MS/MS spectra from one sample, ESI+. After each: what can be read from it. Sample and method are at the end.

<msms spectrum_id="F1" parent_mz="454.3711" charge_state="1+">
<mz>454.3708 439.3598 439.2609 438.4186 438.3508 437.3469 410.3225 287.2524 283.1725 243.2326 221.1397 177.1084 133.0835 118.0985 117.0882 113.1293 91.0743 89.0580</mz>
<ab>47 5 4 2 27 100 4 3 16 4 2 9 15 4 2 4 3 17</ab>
<assignment>"C23H52NO7+ precursor" "" "" "" "" "C23H49O7+ (NH3 lost)" "" "" "C12H27O7+" "C15H31O2+" "" "" "" "" "" "" "" "C4H9O2+"</assignment>
</msms>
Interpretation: C23H52NO7+; most likely C23H48O7 as [M+NH4]+. No structure assigned. This scan alone may not settle the call. Confidence 0.92. tR 150 s.
Ranked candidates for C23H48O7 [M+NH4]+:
CCCCCCCCCCCOCCOCCOCCOCCOCCOCCO 19%
none of these 81%

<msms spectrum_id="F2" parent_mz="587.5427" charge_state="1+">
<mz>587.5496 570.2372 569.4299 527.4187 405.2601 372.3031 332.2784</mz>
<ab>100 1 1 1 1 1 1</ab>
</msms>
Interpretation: The ion is C36H72N2NaO2+. This ion alone may not settle the call. tR 192 s.

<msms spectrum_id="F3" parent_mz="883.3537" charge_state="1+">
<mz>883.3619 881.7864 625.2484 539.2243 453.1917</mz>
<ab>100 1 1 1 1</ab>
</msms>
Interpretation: C40H60NaO20+; most likely C40H60O20 as [M+Na]+. No structure assigned. This scan alone may not settle the call. Confidence 0.82. tR 153 s.
Ranked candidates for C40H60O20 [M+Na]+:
CC1CC(=O)OC(C)CC(=O)OC(C)CC(=O)OC(C)CC(=O)OC(C)CC(=O)OC(C)CC(=O)OC(C)CC(=O)OC(C)CC(=O)OC(C)CC(=O)OC(C)CC(=O)O1 (in silico) 13%
none of these 87%

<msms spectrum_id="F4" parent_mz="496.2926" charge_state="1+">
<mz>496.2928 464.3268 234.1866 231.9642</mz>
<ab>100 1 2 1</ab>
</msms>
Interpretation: Ion formula probably C28H44NNaO3P+. This ion alone may not settle the call. tR 178 s.

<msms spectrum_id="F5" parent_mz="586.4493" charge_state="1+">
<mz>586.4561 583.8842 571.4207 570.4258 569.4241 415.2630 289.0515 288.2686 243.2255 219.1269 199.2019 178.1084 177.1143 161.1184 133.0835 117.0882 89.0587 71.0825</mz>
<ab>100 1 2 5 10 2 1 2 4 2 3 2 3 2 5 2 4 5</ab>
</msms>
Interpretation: Ion formula probably C29H64NO10+. tR 147 s.

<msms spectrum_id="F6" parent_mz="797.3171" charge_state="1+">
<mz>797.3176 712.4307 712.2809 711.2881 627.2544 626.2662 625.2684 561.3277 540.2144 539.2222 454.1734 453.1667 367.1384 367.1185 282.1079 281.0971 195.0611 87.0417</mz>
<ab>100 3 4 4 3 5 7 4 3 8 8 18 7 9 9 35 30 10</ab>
<assignment>"C36H54NaO18+ precursor" "" "" "" "C28H44NaO14+" "" "" "" "" "C28H36NaO9+" "" "" "" "" "" "" "C8H12NaO4+" ""</assignment>
</msms>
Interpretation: C36H54NaO18+; most likely C36H54O18 as [M+Na]+. No structure assigned. Class: Carboxylic acids and derivatives. This scan alone may not settle the call. Confidence 0.83. tR 150 s.
Ranked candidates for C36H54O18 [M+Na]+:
CC1CC(=O)OC(C)CC(=O)OC(C)CC(=O)OC(C)CC(=O)OC(C)CC(=O)OC(C)CC(=O)OC(C)CC(=O)OC(C)CC(=O)OC(C)CC(=O)O1 (in silico) 14%
none of these 86%

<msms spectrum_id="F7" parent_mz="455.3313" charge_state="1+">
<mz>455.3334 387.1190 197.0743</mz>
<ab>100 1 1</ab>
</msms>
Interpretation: Ion formula probably C24H48NaO6+. This scan alone may not settle the call. tR 171 s.

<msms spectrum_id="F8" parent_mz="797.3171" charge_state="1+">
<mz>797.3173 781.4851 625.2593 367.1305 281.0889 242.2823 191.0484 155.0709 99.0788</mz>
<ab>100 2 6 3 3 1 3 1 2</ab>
<assignment>"C36H54NaO18+ precursor" "" "C34H41O11+" "" "" "" "" "C8H11O3+" "C6H11O+"</assignment>
</msms>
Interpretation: C36H54NaO18+; most likely C36H54O18 as [M+Na]+. No structure assigned. This scan alone may not settle the call. Confidence 0.83. tR 150 s.
Ranked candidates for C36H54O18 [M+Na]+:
CC1CC(=O)OC(C)CC(=O)OC(C)CC(=O)OC(C)CC(=O)OC(C)CC(=O)OC(C)CC(=O)OC(C)CC(=O)OC(C)CC(=O)OC(C)CC(=O)O1 (in silico) 14%
none of these 86%

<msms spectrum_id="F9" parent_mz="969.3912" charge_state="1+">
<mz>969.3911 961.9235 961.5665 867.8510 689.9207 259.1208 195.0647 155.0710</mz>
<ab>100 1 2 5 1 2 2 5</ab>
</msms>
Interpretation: Ion formula probably C44H66NaO22+. This scan alone may not settle the call. tR 157 s.

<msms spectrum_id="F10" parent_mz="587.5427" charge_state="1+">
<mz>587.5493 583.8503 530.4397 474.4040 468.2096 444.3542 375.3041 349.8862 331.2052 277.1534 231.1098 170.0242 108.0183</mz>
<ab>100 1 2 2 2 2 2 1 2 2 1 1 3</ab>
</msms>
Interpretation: The ion is C36H72N2NaO2+. This ion alone may not settle the call. tR 192 s.

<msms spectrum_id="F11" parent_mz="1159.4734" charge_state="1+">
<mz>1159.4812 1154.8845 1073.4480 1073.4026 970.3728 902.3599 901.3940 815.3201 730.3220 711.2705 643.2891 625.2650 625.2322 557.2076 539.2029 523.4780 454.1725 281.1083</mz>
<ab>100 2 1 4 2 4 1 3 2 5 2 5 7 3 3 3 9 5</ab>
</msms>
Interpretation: Ion formula probably C52H80NaO27+. This scan alone may not settle the call. tR 144 s.

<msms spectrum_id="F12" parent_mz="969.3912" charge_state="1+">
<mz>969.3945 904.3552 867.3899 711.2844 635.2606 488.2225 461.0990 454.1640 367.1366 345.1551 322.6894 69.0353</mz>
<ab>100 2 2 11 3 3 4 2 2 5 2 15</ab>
<assignment>"C44H66NaO22+ precursor" "" "" "" "C30H44NaO13+" "" "" "" "" "C16H25O8+" "" ""</assignment>
</msms>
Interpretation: C44H66NaO22+; most likely C44H66O22 as [M+Na]+. No structure assigned. This scan alone may not settle the call. Confidence 0.78. tR 157 s.
Ranked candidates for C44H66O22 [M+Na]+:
CC1CC(=O)OC(C)CC(=O)OC(C)CC(=O)OC(C)CC(=O)OC(C)CC(=O)OC(C)CC(=O)OC(C)CC(=O)OC(C)CC(=O)OC(C)CC(=O)OC(C)CC(=O)OC(C)CC(=O)O1 (in silico) 13%
none of these 87%

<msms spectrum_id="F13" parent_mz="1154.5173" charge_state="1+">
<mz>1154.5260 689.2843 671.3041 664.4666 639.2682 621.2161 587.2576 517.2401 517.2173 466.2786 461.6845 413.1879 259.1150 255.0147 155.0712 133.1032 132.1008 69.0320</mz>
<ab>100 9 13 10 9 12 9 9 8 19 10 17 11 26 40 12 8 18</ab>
<assignment>"C52H84NO27+ precursor" "C28H49O19+" "C29H51O17+" "" "" "" "" "" "" "C25H40NO7+" "" "C31H25O+" "C12H19O6+" "C10H7O8+" "C8H11O3+" "" "" "C4H5O+"</assignment>
</msms>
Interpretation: Ion formula probably C52H84NO27+. This ion alone may not settle the call. Confidence 0.82. tR 144 s.

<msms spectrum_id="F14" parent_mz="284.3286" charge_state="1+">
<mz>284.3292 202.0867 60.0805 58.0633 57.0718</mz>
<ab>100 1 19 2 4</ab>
<assignment>"C19H42N+ precursor" "" "C3H10N+" "C3H8N+" ""</assignment>
</msms>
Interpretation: Likely cetrimonium, CCCCCCCCCCCCCCCC[N+](C)(C)C or a close isomer (C19H42N, [M]+). Class: Organonitrogen compounds. Confidence 0.78. tR 176 s.
Ranked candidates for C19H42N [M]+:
cetrimonium, CCCCCCCCCCCCCCCC[N+](C)(C)C 78%
none of these 22%

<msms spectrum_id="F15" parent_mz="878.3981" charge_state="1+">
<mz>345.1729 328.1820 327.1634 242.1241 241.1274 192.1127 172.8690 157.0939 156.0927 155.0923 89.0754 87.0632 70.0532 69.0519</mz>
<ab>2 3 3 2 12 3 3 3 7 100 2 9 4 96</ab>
<assignment>"" "" "" "" "C9H21O7+" "" "" "" "" "" "" "" "" ""</assignment>
</msms>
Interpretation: Ion formula probably C40H64NO20+. This scan alone may not settle the call. Confidence 0.81. tR 153 s.

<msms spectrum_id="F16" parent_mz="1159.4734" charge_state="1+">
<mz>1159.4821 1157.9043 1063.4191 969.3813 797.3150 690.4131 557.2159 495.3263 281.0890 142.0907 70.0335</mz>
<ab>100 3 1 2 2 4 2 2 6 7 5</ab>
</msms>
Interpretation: Ion formula probably C52H80NaO27+. This scan alone may not settle the call. tR 144 s.

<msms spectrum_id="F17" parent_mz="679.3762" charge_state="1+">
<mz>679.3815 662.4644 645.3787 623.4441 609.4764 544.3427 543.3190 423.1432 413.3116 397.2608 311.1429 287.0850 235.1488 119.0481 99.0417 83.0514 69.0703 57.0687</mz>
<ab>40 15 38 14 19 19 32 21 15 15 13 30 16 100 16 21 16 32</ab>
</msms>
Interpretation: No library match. Formula: undetermined. By mass alone: 69.0703 C5H9+, 57.0687 C4H9+. tR 184 s.

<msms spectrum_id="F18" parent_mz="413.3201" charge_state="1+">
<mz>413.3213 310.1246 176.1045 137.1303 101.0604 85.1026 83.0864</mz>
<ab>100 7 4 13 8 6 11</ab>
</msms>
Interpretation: The ion is C24H45O5+. This scan alone may not settle the call. tR 173 s.

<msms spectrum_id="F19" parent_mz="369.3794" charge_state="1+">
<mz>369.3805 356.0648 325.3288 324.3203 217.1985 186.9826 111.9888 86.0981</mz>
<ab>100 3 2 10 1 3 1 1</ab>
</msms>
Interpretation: The ion is C23H49N2O+. This scan alone may not settle the call. tR 188 s.

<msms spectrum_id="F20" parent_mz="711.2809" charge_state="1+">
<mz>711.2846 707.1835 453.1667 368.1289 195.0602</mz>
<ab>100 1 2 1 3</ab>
<assignment>"C32H48NaO16+ precursor" "" "" "" "C8H12NaO4+"</assignment>
</msms>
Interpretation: C32H48NaO16+; most likely C32H48O16 as [M+Na]+. No structure assigned. This scan alone may not settle the call. Confidence 0.92. tR 146 s.
Ranked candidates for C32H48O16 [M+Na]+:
CC1CC(=O)OC(C)CC(=O)OC(C)CC(=O)OC(C)CC(=O)OC(C)CC(=O)OC(C)CC(=O)OC(C)CC(=O)OC(C)CC(=O)O1 41%
CCC1OC(=O)C(CC)OC(=O)C(CC)OC(=O)C(CC)OC(=O)C(CC)OC(=O)C(CC)OC(=O)C(CC)OC(=O)C(CC)OC1=O 7%
none of these 52%

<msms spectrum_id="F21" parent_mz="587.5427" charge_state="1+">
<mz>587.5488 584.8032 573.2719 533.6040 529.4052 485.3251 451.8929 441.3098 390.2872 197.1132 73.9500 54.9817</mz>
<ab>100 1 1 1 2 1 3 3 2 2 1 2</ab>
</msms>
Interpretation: The ion is C36H72N2NaO2+. This ion alone may not settle the call. tR 186 s.

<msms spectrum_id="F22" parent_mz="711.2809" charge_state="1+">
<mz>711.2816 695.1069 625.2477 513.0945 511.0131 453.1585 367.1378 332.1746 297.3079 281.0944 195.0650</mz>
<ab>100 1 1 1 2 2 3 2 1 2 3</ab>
<assignment>"C32H48NaO16+ precursor" "" "" "" "" "" "" "" "" "" "C10H11O4+"</assignment>
</msms>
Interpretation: The ion is C32H48NaO16+. This scan alone may not settle the call. Confidence 0.97. tR 146 s.

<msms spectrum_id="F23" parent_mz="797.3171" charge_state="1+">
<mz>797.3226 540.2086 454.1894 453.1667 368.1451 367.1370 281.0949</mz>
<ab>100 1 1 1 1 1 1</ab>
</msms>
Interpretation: C36H54NaO18+; most likely C36H54O18 as [M+Na]+. No structure assigned. This scan alone may not settle the call. Confidence 0.83. tR 149 s.
Ranked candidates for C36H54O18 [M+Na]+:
CC1CC(=O)OC(C)CC(=O)OC(C)CC(=O)OC(C)CC(=O)OC(C)CC(=O)OC(C)CC(=O)OC(C)CC(=O)OC(C)CC(=O)OC(C)CC(=O)O1 (in silico) 14%
none of these 86%

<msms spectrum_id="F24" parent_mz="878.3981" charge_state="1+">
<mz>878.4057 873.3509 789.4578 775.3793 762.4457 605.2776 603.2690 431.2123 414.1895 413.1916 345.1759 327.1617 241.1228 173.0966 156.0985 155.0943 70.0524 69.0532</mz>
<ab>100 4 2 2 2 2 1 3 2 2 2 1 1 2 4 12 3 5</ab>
<assignment>"C40H64NO20+ precursor" "" "" "" "" "C28H45O14+" "" "C17H35O12+" "C23H28NO6+" "" "C13H29O10+" "C13H27O9+" "C16H17O2+" "C12H13O+" "" "" "" ""</assignment>
</msms>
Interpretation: Ion formula probably C40H64NO20+. This scan alone may not settle the call. Confidence 0.81. tR 153 s.

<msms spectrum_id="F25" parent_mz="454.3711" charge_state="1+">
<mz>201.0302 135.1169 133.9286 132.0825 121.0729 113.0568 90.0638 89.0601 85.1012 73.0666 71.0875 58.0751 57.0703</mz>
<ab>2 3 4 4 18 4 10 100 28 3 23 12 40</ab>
<assignment>"" "" "" "" "" "" "" "C4H9O2+" "C6H13+" "" "" "" "C4H9+"</assignment>
</msms>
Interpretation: Tentatively CCCCCCCCCCCOCCOCCOCCOCCOCCOCCO or a related isomer (C23H48O7, [M+NH4]+). Confidence 0.52. tR 150 s.
Ranked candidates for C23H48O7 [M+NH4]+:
CCCCCCCCCCCOCCOCCOCCOCCOCCOCCO 52%
none of these 48%

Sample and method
Source: Antarctic bacteria
Acquired on: Agilent QTOF
Preparation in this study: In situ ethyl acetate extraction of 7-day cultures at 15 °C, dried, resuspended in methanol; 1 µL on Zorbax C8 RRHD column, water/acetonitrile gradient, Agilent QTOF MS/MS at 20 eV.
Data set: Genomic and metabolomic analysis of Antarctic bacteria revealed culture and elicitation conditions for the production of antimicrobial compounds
